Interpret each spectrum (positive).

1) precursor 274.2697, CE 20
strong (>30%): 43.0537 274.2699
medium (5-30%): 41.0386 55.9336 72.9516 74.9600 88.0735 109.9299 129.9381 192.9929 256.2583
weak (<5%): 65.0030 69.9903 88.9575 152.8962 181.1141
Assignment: Tentative composition C16H36NO2+. This scan alone may not settle the call. Eluted at 21.4 min.

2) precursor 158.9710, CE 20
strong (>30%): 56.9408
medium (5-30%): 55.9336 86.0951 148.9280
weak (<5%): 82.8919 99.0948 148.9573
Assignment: Likely inorganic or metal-containing ion. Confidence 0.65. Eluted at 21.4 min.

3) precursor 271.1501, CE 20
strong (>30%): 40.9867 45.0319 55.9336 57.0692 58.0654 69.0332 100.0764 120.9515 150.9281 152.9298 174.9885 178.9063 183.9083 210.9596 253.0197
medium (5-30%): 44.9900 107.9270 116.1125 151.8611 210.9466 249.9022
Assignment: Fragments with one fitting formula: 58.0654 C3H8N+, 57.0692 C4H9+, 45.0319 C2H5O+. Eluted at 21.4 min.

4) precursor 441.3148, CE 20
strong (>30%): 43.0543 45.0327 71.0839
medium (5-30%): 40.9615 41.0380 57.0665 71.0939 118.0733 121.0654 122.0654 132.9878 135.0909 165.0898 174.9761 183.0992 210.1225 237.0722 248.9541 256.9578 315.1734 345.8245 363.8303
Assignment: Fragments with one fitting formula: 71.0839 C5H11+, 45.0327 C2H5O+, 43.0543 C3H7+, 41.0380 C3H5+. Eluted at 21.4 min.

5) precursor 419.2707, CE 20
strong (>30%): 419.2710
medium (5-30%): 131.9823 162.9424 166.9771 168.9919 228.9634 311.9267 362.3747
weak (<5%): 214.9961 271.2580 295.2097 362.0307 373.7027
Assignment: Tentative composition C23H40NaO5+. This ion alone may not settle the call. Eluted at 21.4 min.

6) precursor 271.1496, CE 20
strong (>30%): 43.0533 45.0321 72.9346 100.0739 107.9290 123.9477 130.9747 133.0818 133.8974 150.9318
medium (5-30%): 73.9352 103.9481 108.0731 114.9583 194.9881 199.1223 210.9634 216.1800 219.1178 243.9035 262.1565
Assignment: Fragments with one fitting formula: 45.0321 C2H5O+, 43.0533 C3H7+. Eluted at 21.4 min.

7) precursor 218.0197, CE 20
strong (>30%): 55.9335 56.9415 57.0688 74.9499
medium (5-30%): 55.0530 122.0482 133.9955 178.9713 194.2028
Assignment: Likely inorganic or metal-containing ion. This scan alone may not settle the call. Confidence 0.77. Eluted at 21.4 min.

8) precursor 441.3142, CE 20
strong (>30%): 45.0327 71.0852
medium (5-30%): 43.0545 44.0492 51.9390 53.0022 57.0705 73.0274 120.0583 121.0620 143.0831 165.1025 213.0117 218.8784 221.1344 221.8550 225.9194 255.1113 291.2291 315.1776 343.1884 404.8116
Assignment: Fragments with one fitting formula: 73.0274 C3H5O2+, 71.0852 C5H11+, 57.0705 C4H9+, 45.0327 C2H5O+, 44.0492 C2H6N+, 43.0545 C3H7+. Eluted at 21.4 min.

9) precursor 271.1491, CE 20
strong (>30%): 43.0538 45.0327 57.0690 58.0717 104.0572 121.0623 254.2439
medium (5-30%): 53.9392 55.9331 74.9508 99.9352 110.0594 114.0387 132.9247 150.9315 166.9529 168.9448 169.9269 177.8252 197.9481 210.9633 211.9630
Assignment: Fragments with one fitting formula: 57.0690 C4H9+, 45.0327 C2H5O+, 43.0538 C3H7+. Eluted at 21.4 min.

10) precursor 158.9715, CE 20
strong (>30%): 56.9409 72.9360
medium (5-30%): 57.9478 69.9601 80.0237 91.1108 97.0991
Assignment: Likely inorganic or metal-containing ion. Confidence 0.65. Eluted at 21.4 min.

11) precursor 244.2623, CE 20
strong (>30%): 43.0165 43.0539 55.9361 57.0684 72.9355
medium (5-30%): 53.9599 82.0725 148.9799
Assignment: Candidate ion formulas, none certain: C15H34NO+ (score 0.43, explains 51%). Fragments with one fitting formula: 57.0684 C4H9+, 43.0539 C3H7+, 43.0165 C2H3O+. The spectrum may be mixed. Eluted at 21.4 min.

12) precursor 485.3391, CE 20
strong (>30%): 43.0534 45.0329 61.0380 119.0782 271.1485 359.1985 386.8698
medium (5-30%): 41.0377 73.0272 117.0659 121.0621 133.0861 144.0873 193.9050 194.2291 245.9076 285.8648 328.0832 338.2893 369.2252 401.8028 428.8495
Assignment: Fragments with one fitting formula: 73.0272 C3H5O2+, 45.0329 C2H5O+, 43.0534 C3H7+, 41.0377 C3H5+. Eluted at 21.4 min.

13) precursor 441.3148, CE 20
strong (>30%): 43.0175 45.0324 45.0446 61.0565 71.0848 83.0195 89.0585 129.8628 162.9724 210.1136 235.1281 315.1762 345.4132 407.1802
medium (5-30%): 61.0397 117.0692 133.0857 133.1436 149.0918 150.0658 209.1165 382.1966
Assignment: Fragments with one fitting formula: 133.1436 C5H17N4+, 89.0585 C4H9O2+, 71.0848 C5H11+, 45.0324 C2H5O+, 43.0175 C2H3O+. Eluted at 21.4 min.

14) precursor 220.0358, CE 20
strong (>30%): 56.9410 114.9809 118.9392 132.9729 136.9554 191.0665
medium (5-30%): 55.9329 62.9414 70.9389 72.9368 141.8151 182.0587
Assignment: Likely inorganic or metal-containing ion. Confidence 0.65. Eluted at 21.4 min.

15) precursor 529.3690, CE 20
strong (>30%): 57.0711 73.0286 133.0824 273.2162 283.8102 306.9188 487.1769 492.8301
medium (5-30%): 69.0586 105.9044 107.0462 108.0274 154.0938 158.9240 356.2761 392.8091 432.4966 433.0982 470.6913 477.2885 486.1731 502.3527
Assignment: Fragments with one fitting formula: 73.0286 C3H5O2+, 57.0711 C4H9+. Eluted at 21.4 min.

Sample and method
Source: Homo sapiens
Acquired on: Bruker TIMS tof MS
Sample metadata: extract: FASP filtrate; material: urine; sample source: Urine; chromatography: Reversed phase; Bruker Intensity Solo 1.8 C18-2 (2.1 × 100 mm 1.8 μm 90 Å); factor: Metabolite peak Area
Title: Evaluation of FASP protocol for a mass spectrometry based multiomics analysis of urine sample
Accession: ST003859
